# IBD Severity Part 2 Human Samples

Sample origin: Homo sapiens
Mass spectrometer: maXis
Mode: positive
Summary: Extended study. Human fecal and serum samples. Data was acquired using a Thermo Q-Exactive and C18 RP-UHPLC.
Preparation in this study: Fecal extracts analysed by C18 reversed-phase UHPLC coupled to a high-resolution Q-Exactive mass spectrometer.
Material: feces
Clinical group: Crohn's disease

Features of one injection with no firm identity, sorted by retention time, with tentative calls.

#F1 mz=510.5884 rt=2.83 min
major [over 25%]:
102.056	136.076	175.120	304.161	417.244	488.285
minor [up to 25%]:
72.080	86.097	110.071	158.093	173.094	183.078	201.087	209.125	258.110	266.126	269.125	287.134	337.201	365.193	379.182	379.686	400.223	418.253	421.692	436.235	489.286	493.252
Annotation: Fragments with one fitting formula: 72.080 C4H10N+. No confident formula. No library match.

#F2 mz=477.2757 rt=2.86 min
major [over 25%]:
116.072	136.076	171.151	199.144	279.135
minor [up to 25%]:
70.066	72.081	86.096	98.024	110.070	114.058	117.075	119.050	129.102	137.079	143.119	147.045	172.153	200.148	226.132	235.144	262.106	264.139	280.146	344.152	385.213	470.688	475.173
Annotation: Ion formula C24H37N4O6+; adduct and structure open. A better scan would help confirm this.

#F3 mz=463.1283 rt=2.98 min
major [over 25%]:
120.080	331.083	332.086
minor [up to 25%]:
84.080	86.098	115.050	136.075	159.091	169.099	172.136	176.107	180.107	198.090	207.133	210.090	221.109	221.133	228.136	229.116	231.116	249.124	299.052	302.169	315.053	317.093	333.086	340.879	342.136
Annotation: Fragments with one fitting formula: 159.091 C10H11N2+, 120.080 C8H10N+, 84.080 C5H10N+. No confident formula. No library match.

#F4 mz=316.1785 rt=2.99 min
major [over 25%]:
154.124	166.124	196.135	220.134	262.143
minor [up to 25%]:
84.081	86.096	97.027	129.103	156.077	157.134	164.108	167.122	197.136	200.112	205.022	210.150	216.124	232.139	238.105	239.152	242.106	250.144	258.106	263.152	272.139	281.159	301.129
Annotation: Mass differences fit 3 H2O to 262.143. Fragments with one fitting formula: 86.096 C5H12N+, 84.081 C5H10N+. No confident formula. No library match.

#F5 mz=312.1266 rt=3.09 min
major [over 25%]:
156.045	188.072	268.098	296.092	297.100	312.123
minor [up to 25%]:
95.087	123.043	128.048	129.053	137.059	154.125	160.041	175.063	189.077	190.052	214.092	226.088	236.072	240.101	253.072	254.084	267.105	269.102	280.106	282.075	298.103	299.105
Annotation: Ion formula C18H18NO4+; adduct and structure open.

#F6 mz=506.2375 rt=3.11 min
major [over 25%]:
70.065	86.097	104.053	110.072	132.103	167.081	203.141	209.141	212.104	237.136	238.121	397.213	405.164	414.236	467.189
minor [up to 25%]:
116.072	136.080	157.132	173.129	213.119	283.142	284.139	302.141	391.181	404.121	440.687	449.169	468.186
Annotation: Fragments with one fitting formula: 167.081 C8H11N2O2+, 157.132 C8H17N2O+, 70.065 C4H8N+. No confident formula. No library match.

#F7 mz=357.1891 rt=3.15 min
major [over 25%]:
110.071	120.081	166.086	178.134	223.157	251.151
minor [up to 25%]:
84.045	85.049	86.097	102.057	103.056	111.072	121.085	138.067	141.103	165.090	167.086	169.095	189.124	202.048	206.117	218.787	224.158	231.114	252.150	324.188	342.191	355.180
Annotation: Fragments with one fitting formula: 166.086 C9H12NO2+, 86.097 C5H12N+. No confident formula. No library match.

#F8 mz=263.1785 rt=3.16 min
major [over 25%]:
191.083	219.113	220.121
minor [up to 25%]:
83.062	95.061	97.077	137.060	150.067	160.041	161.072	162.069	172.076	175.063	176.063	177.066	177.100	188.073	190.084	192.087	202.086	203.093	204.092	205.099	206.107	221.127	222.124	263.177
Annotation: Ranked ion formulas (unconfirmed): C13H28O3P+, score 0.12. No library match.

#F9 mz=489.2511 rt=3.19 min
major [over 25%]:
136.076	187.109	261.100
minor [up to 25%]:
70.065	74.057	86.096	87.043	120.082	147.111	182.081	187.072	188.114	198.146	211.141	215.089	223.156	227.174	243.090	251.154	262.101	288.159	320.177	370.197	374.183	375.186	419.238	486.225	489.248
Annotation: Fragments with one fitting formula: 87.043 C4H7O2+, 86.096 C5H12N+, 70.065 C4H8N+. No confident formula. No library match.

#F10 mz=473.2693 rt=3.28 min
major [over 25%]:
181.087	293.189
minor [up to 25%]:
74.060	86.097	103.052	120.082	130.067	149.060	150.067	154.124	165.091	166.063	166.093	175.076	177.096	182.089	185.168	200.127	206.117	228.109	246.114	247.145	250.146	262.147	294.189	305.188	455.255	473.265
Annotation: Tentative composition C26H37N2O6+. Confidence 0.75.
Assigned peaks: m/z 149.060 C9H9O2+ | m/z 181.087 C13H11N+• | m/z 293.189 C21H25O+ loss of C5H12N2O5 | m/z 473.265 C26H37N2O6+ (precursor)

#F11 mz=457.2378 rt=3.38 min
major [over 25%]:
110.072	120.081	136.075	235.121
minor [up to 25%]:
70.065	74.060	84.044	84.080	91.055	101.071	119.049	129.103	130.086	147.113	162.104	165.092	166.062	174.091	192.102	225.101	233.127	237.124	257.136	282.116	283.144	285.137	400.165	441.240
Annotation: Fragments with one fitting formula: 136.075 C8H10NO+, 130.086 C6H12NO2+, 101.071 C4H9N2O+, 84.080 C5H10N+, 84.044 C4H6NO+, 74.060 C3H8NO+, 70.065 C4H8N+. No confident formula. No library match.

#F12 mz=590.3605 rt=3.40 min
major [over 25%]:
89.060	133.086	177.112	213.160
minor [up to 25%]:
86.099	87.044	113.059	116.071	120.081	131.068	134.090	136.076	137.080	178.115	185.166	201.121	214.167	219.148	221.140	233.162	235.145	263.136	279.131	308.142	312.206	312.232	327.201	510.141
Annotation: Tentative composition C30H48N5O7+.

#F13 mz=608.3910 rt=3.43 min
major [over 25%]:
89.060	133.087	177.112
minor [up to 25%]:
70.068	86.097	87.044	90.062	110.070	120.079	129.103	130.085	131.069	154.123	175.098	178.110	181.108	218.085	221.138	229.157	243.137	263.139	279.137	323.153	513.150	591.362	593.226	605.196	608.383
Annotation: Ion formula C26H58NO14+; adduct and structure open. A better scan would help confirm this.

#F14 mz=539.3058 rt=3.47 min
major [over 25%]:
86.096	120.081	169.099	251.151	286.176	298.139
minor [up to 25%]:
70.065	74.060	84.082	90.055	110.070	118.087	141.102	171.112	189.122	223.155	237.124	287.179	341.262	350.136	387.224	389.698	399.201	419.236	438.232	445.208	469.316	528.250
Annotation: Fragments with one fitting formula: 120.081 C8H10N+, 110.070 C5H8N3+, 90.055 C3H8NO2+, 86.096 C5H12N+, 74.060 C3H8NO+, 70.065 C4H8N+. No confident formula. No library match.

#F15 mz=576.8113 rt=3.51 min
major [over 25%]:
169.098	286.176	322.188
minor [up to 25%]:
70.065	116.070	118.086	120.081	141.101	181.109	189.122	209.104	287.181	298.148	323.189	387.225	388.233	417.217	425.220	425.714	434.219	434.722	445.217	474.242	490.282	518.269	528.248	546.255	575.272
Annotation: Fragments with one fitting formula: 141.101 C7H13N2O+, 118.086 C5H12NO2+, 70.065 C4H8N+. No confident formula. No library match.
